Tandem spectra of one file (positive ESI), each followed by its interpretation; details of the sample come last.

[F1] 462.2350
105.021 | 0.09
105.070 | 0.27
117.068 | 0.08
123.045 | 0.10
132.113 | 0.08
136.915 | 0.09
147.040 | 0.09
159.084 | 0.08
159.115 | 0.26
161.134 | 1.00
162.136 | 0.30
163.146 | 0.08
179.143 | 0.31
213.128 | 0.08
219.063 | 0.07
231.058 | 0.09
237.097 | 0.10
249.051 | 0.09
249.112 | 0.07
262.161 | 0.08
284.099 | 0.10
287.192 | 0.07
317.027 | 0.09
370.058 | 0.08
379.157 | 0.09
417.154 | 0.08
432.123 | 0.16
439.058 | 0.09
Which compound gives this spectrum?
Low-mass fragments fit 132.113 C5H14N3O+, 105.070 C8H9+. No confident formula. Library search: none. tR 3.0 min.

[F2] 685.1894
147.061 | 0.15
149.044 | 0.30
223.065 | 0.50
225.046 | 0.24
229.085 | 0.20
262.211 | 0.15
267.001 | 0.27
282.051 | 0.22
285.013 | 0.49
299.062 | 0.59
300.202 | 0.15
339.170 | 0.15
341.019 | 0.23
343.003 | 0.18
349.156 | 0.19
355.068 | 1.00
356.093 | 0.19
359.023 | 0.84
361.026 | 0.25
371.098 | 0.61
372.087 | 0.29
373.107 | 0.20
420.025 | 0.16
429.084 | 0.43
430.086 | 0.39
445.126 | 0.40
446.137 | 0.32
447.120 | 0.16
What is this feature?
Reads as siloxane background ion. This scan alone may not settle the call. (p = 0.93). tR 11.9 min.

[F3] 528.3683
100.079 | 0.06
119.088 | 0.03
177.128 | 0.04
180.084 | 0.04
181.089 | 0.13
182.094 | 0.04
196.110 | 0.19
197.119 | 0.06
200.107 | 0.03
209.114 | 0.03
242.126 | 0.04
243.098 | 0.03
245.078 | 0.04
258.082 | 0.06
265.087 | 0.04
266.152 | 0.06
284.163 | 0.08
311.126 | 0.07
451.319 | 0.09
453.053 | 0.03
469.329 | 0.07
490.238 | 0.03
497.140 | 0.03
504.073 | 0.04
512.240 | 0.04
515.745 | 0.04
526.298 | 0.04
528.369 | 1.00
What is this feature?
Tentative composition C32H50NO5+. tR 7.1 min.

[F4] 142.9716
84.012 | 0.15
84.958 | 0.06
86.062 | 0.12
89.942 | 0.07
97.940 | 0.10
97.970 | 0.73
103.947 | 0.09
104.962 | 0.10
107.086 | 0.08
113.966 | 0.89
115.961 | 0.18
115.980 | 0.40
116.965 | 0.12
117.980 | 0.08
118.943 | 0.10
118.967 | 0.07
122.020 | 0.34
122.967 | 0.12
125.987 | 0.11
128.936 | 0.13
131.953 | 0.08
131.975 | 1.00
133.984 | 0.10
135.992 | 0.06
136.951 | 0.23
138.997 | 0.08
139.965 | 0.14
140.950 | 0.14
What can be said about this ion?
Reads as inorganic or metal-containing ion. (p = 0.65). tR 15.0 min.

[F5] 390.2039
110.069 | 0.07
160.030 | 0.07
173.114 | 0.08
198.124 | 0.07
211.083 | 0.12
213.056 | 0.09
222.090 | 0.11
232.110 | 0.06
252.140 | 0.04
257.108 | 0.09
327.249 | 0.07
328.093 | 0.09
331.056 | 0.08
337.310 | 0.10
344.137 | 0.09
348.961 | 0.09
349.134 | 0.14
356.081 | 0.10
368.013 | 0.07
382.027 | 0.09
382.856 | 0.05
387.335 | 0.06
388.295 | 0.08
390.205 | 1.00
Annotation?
Ion formula C23H29NNaO3+; adduct and structure open. Another ion of the same compound would help confirm this. tR 8.5 min.

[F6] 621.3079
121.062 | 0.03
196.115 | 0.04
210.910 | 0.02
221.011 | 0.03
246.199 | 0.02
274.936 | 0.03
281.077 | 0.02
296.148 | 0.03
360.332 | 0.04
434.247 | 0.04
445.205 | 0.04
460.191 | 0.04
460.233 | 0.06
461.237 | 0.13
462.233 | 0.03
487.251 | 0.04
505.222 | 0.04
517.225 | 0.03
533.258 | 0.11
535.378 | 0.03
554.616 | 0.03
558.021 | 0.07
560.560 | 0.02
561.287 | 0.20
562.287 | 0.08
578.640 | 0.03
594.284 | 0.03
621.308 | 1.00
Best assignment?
Likely formula C37H40N4O5 ([M+H]+, ion C37H41N4O5+). tR 11.4 min.

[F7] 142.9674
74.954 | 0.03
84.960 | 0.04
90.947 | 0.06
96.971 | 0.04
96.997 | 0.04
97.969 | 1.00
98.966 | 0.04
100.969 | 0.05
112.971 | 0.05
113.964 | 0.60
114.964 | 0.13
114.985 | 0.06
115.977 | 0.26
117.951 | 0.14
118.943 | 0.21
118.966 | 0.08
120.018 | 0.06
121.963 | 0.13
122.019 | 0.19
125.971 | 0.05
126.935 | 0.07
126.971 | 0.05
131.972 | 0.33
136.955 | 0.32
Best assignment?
Reads as inorganic or metal-containing ion. (p = 0.80). tR 15.0 min.

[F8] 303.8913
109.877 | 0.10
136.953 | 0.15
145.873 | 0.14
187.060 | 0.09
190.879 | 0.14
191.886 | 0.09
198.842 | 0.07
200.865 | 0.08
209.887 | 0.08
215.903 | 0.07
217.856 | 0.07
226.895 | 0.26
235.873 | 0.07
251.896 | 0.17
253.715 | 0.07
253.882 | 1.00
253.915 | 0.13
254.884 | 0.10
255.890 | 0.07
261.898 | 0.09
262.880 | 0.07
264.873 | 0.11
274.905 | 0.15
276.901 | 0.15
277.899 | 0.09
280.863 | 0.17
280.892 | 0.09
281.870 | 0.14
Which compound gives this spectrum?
Reads as inorganic or metal-containing ion. (p = 0.65). tR 15.0 min.

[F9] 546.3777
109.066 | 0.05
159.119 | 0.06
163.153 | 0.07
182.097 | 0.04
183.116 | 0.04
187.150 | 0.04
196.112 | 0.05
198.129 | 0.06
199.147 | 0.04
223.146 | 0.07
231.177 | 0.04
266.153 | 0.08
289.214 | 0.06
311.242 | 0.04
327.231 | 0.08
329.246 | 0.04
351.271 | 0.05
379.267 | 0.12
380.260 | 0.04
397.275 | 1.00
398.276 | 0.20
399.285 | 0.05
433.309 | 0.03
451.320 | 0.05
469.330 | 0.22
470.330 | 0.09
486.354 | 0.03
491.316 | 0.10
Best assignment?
Likely formula C32H48O6 ([M+NH4]+, ion C32H52NO6+). This scan alone may not settle the call. (p = 0.85). tR 7.6 min.
Peak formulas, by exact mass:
  469.330: C30H45O4+ (loss of C2H7NO2)
  451.320: C30H43O3+ (loss of C2H9NO3)
  397.275: C26H37O3+
  327.231: C22H31O2+
  266.153: C18H20NO+
  198.129: C14H16N+
  196.112: C14H14N+
  109.066: C7H9O+

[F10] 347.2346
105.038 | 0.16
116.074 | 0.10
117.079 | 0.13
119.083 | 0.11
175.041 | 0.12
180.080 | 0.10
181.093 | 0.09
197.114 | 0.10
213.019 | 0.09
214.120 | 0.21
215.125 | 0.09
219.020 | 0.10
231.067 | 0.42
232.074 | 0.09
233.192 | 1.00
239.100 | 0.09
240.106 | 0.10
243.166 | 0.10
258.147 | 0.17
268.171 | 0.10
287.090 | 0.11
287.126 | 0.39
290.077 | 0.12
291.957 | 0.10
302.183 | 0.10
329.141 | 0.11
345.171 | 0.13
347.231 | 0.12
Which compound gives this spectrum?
Tentative composition C20H31N2O3+. This scan alone may not settle the call. tR 4.5 min.

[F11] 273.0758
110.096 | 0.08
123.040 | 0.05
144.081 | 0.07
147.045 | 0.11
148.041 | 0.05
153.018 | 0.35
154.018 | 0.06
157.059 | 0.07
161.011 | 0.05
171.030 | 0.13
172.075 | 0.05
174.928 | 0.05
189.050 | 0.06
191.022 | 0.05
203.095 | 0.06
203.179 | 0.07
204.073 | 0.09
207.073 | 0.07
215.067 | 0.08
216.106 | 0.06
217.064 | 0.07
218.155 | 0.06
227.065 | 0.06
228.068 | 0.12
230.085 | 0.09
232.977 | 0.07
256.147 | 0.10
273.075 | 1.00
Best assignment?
Tentative composition C15H13O5+. tR 2.7 min.

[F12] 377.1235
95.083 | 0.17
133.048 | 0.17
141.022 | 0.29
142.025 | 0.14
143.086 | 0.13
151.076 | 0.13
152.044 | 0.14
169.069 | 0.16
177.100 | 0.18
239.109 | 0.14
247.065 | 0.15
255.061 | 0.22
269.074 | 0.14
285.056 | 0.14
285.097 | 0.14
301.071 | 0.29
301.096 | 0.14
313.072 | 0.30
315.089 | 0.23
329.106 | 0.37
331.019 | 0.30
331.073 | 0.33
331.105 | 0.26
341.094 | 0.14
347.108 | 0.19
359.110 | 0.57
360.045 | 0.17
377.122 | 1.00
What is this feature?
Tentative composition C19H21O8+. This scan alone may not settle the call. Some main peaks are unassigned, so the spectrum may be mixed. tR 2.3 min.

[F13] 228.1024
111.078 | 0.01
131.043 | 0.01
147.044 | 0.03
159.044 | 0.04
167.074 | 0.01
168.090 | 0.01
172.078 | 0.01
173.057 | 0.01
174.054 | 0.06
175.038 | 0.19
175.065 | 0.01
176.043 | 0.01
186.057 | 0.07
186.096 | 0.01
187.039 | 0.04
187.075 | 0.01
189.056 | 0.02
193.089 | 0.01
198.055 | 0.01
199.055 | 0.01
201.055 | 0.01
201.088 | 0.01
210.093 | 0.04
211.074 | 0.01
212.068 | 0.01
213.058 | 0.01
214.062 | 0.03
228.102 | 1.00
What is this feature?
Tentative composition C14H14NO2+. The call may need more than this one scan. tR 4.7 min.

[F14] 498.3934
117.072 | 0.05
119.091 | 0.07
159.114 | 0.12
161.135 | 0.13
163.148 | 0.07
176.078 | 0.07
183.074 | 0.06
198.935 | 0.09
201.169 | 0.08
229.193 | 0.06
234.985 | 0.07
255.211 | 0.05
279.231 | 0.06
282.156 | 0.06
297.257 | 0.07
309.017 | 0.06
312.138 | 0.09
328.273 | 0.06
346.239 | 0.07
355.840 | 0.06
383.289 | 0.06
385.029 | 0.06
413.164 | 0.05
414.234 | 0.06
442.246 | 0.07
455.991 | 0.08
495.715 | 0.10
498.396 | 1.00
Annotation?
Tentative composition C32H52NO3+. This scan alone may not settle the call. tR 9.5 min.

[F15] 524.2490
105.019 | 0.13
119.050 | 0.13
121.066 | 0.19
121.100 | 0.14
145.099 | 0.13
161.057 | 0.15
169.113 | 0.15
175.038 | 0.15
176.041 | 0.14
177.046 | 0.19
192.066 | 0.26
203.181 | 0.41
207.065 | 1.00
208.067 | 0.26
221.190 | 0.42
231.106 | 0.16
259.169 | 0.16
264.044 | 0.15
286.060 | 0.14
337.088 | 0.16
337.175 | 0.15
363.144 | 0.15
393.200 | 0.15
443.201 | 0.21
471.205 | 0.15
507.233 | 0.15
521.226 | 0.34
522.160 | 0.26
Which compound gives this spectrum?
Ion formula C26H38NO10+; adduct and structure open. This scan alone may not settle the call. tR 2.2 min.

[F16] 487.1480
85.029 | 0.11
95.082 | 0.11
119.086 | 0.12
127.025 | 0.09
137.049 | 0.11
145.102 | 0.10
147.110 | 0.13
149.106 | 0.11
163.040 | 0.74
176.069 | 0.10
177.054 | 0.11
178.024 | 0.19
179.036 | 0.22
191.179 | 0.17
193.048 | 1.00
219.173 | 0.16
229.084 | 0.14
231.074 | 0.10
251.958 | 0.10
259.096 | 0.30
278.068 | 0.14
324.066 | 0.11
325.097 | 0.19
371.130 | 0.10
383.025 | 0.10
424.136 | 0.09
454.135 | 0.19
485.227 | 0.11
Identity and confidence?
Low-mass fragments fit 145.102 C11H13+, 119.086 C9H11+. No confident formula. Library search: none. tR 1.6 min.

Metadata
Sample origin: Citrus sinensis
Acquired on: maXis 4G
Study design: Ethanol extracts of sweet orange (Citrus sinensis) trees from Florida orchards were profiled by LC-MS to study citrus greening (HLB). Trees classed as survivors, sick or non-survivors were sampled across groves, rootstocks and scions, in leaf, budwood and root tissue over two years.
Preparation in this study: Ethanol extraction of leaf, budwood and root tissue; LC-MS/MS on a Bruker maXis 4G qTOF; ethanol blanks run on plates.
Health: Sick
Strain: Valencia scion
Disease rating: 4
Genotype: rootstock Swingle
Setting: orchard grove
Extract: ethanol
Material: Roots
Project: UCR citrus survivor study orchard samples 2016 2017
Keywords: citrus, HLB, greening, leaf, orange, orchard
